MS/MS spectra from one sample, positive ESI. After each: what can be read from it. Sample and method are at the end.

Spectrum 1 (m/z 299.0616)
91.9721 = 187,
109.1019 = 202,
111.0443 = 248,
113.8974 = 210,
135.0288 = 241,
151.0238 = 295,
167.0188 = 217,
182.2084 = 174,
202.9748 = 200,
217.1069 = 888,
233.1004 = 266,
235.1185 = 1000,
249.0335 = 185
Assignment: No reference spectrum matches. Tentative formulas, best first: C10H19O6S2+ (score 0.08, explains 62%). Mass differences fit C5H8O4 to 167.0188. Observed at 31.8 min.

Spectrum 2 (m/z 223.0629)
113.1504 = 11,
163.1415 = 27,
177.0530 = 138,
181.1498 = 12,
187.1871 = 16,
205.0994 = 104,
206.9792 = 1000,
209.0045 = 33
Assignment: Likely siloxane background ion. A better scan would help confirm this. Observed at 31.8 min.

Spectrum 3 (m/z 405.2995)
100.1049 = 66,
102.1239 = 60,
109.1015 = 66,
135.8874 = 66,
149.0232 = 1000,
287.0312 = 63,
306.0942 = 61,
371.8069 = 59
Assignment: Best ion formula, uncertain: C25H41O4+. Observed at 31.9 min.
Peak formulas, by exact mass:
  149.0232 = C8H5O3+
  109.1015 = C8H13+

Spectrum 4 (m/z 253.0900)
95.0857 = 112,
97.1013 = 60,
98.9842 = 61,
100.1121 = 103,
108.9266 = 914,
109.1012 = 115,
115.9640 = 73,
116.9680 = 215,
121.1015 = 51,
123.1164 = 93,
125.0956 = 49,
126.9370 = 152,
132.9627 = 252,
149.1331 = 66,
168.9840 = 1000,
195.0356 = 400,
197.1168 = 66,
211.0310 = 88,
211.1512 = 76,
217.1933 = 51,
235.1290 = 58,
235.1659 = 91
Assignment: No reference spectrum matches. No formula scored well. Low-mass fragments fit 149.1331 C11H17+, 123.1164 C9H15+, 121.1015 C9H13+, 109.1012 C8H13+, 97.1013 C7H13+, 95.0857 C7H11+. Observed at 31.9 min.

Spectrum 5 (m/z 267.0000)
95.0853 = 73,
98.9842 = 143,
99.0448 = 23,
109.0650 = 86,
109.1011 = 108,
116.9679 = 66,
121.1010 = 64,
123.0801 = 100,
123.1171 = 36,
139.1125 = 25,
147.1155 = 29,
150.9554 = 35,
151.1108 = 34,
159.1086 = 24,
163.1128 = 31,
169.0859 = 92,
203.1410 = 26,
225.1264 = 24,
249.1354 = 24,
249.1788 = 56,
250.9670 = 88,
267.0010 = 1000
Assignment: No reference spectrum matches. No formula scored well. Observed at 32.6 min.

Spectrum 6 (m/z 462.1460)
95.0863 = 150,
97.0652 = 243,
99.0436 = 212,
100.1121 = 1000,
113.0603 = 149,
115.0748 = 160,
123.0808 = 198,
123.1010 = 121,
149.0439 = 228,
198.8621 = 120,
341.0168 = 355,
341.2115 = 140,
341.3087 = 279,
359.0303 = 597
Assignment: Likely siloxane background ion. Observed at 32.8 min.

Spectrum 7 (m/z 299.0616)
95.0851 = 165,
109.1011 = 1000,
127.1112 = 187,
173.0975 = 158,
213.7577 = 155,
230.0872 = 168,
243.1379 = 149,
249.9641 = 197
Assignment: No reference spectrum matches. No formula scored well. Low-mass fragments fit 95.0851 C7H11+. Observed at 32.9 min.

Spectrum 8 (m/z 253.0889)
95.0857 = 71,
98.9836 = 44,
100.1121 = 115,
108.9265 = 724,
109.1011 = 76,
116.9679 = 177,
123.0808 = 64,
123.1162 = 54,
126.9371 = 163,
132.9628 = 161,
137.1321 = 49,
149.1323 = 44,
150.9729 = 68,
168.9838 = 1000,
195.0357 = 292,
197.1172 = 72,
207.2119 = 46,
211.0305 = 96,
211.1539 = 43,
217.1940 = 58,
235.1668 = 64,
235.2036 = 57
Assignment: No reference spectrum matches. No formula scored well. Low-mass fragments fit 123.1162 C9H15+, 123.0808 C8H11O+, 109.1011 C8H13+, 95.0857 C7H11+. Observed at 32.9 min.

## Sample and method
Organism: Mus musculus
Acquired on: LTQ Orbitrap Velos
Method: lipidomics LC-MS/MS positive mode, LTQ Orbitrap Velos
Time: 2 days
Material: lung
Title: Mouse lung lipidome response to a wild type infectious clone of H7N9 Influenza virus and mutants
Tags: omics, lipidomics, H7N9
